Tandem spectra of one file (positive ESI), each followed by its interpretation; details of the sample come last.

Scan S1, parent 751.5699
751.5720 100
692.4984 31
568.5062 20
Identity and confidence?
Lipid SM 36:2;O2 (C41H81N2O6P, [M+Na]+); chains and positions are not fixed. RT 6.1 min.
Fragment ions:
- 751.5720 = C41H81N2NaO6P+ precursor
- 692.4984 = C38H72NNaO6P+ (C3H9N lost)
- 568.5062 = C36H67NNaO2+

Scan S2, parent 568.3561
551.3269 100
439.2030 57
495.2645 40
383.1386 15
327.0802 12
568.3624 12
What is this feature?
C34H51NO4P+; most likely C34H47O4P as [M+NH4]+. No structure assigned. RT 5.8 min.
Fragment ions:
- 568.3624 = C34H51NO4P+ precursor
- 551.3269 = C34H48O4P+ (NH3 lost)
- 495.2645 = C30H40O4P+ (C4H11N lost)
- 439.2030 = C26H32O4P+
- 327.0802 = C18H16O4P+
Candidates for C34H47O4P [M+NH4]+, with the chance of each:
- bis(2,4-ditert-butylphenyl) phenyl phosphate, CC(C)(C)c1ccc(OP(=O)(Oc2ccccc2)Oc2ccc(C(C)(C)C)cc2C(C)(C)C)c(C(C)(C)C)c1 (0.22)
- CC(C)(C)c1ccc(OP(=O)(Oc2ccc(C(C)(C)C)cc2)Oc2ccc(C(C)(C)C)cc2C(C)(C)C)cc1 (in silico) (0.12)
- not listed (0.66)

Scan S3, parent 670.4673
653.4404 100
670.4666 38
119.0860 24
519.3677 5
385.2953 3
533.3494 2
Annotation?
C40H64NO7+; most likely C40H60O7 as [M+NH4]+. No structure assigned. RT 5.5 min.
Fragment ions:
- 670.4666 = C40H64NO7+ precursor
- 653.4404 = C40H61O7+ (NH3 lost)
- 519.3677 = C31H51O6+
- 119.0860 = C9H11+
Candidates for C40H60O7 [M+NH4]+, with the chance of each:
- CCCCCCCCCCCCCCCCCC(=O)OCC(O)C1OC(c2ccc(C)cc2)OC2COC(c3ccc(C)cc3)OC21 (0.30)
- CCCCCCCCCCCCCCCCCC(=O)OCC(O)C1OC(c2ccc(C)c(C)c2)OC2COC(c3ccccc3)OC21 (in silico) (0.03)
- CCCCCCCCCCCCCCCC(=O)OCC(O)C1OC(c2ccc(CC)cc2)OC2COC(c3ccc(CC)cc3)OC21 (in silico) (0.03)
- not listed (0.64)

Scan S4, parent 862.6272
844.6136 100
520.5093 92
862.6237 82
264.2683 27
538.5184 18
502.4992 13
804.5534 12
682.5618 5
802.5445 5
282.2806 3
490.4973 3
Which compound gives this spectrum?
Tentatively the lipid Hex2Cer 34:1;O2 (C46H87NO13, [M+H]+). RT 5.9 min.
Fragment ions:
- 862.6237 = C46H88NO13+ precursor
- 844.6136 = C46H86NO12+ (H2O lost)
- 804.5534 = C42H78NO13+ (C4H10 lost)
- 682.5618 = C40H76NO7+
- 538.5184 = C34H68NO3+
- 520.5093 = C34H66NO2+
- 502.4992 = C34H64NO+
- 264.2683 = C18H34N+

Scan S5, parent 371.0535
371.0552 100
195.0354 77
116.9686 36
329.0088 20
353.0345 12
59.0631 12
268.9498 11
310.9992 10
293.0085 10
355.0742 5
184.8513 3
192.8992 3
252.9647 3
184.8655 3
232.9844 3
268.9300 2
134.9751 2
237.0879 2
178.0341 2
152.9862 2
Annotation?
Precursor loses C3H6 to 329.0088, C6H6 to 293.0085. RT 5.6 min.

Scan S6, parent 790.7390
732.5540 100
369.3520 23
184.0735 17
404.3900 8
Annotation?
Tentative composition C54H96NO2+. Much of the strong signal is not assigned to this ion. RT 6.1 min.

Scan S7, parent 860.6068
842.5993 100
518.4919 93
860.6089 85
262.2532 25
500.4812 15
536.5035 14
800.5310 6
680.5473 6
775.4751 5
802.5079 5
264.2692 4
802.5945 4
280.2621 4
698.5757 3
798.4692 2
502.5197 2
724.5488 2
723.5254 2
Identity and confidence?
Tentatively the lipid Hex2Cer 34:2;O2 (C46H85NO13, [M+H]+). RT 5.4 min.
Fragment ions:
- 860.6089 = C46H86NO13+ precursor
- 842.5993 = C46H84NO12+ (H2O lost)
- 680.5473 = C40H74NO7+
- 536.5035 = C34H66NO3+
- 518.4919 = C34H64NO2+
- 262.2532 = C18H32N+

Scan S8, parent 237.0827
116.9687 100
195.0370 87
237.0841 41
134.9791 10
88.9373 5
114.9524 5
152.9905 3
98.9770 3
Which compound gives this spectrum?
Reads as calcium adduct ion (CaC8H21O3S+). RT 5.4 min.

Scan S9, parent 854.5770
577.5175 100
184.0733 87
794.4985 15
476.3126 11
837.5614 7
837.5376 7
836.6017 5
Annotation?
Tentative composition C43H85NO13P+. RT 5.8 min.
Fragment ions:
- 794.4985 = C40H75O13P+•
- 577.5175 = C37H69O4+
- 476.3126 = C24H47NO6P+
- 184.0733 = C5H15NO4P+

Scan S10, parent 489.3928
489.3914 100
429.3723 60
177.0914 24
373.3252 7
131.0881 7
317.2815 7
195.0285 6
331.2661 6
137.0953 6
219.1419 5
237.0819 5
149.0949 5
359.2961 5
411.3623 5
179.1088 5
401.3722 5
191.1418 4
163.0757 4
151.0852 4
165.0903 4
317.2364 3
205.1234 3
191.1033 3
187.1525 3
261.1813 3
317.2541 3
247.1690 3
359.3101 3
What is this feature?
Tentative composition C31H53O4+. This scan alone may not settle the call. RT 5.8 min.
Fragment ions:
- 489.3914 = C31H53O4+ precursor
- 429.3723 = C29H49O2+ (C2H4O2 lost)
- 411.3623 = C29H47O+ (C2H6O3 lost)
- 359.2961 = C24H39O2+
- 331.2661 = C22H35O2+
- 247.1690 = C16H23O2+
- 205.1234 = C13H17O2+
- 177.0914 = C11H13O2+
- 165.0903 = C10H13O2+
- 163.0757 = C10H11O2+

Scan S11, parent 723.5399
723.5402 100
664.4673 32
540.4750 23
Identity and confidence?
Tentatively the lipid SM 34:2;O2 (C39H77N2O6P, [M+Na]+). RT 5.4 min.
Fragment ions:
- 723.5402 = C39H77N2NaO6P+ precursor
- 664.4673 = C36H68NNaO6P+ (C3H9N lost)
- 540.4750 = C34H63NNaO2+

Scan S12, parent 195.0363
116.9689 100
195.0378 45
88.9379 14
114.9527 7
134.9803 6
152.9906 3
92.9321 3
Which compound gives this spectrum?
Reads as inorganic or metal-containing ion. RT 5.2 min.

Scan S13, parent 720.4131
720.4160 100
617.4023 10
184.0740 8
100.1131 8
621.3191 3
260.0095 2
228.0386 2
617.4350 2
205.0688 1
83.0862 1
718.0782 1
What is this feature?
By mass alone: 100.1131 C6H14N+, 83.0862 C6H11+. RT 5.2 min.

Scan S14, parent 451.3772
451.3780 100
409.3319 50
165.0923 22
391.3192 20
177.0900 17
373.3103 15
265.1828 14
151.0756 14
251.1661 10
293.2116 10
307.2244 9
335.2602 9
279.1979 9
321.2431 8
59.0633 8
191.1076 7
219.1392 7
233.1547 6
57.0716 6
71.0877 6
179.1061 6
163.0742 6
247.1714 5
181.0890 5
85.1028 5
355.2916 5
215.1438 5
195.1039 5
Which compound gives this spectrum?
Precursor loses C3H6 to 409.3319. Ranked ion formulas (unconfirmed): C28H51O4+ (score 0.70, explains 73%). If right, neutral C28H50O4, [M+H]+. Under C28H51O4+: assigned ions: 409.3319 C25H45O4+, 391.3192 C25H43O3+, 373.3103 C25H41O2+, 335.2602 C21H35O3+, 321.2431 C20H33O3+, 293.2116 C18H29O3+, 279.1979 C17H27O3+, 251.1661 C15H23O3+, 247.1714 C16H23O2+, 233.1547 C15H21O2+, 219.1392 C14H19O2+, 215.1438 C15H19O+, 191.1076 C12H15O2+, 179.1061 C11H15O2+, 165.0923 C10H13O2+, 151.0756 C9H11O2+. RT 5.7 min.

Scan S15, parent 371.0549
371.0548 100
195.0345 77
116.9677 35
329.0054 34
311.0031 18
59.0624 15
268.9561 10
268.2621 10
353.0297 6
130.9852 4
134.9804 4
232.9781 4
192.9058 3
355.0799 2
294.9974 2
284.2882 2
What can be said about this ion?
Reads as metal adduct ion. This scan alone may not settle the call. RT 5.2 min.

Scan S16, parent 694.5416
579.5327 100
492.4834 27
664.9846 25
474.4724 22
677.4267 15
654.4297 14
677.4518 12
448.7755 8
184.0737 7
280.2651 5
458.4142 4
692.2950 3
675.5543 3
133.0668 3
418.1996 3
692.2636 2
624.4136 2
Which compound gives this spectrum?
Tentative composition C37H77NO8P+. This scan alone may not settle the call. RT 5.2 min.

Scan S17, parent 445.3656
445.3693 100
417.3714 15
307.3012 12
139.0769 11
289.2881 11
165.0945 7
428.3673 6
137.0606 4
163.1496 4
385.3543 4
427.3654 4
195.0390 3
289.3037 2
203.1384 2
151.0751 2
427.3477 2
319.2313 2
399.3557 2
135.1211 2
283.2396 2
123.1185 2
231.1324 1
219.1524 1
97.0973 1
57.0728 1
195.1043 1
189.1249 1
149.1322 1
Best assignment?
Tentative composition C29H49O3+. This scan alone may not settle the call. RT 5.6 min.
Fragment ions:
- 445.3693 = C29H49O3+ precursor
- 428.3673 = C29H48O2+•
- 417.3714 = C28H49O2+ (CO lost)
- 307.3012 = C21H39O+
- 289.2881 = C21H37+
- 163.1496 = C12H19+
- 151.0751 = C9H11O2+
- 149.1322 = C11H17+
- 137.0606 = C8H9O2+

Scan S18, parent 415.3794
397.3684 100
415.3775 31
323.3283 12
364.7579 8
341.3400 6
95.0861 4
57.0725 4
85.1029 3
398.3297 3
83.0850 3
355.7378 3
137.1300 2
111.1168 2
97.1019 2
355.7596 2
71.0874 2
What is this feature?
Tentatively the lipid MG 22:0 (C25H50O4, [M+H]+). RT 5.6 min.
Fragment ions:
- 415.3775 = C25H51O4+ precursor
- 397.3684 = C25H49O3+ (H2O lost)
- 341.3400 = C22H45O2+ (C3H6O2 lost)
- 95.0861 = C7H11+

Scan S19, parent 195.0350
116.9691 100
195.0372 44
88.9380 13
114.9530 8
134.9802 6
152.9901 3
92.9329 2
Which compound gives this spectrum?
Reads as inorganic or metal-containing ion. RT 5.7 min.

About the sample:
Organism or sample type: Homo sapiens
Sample: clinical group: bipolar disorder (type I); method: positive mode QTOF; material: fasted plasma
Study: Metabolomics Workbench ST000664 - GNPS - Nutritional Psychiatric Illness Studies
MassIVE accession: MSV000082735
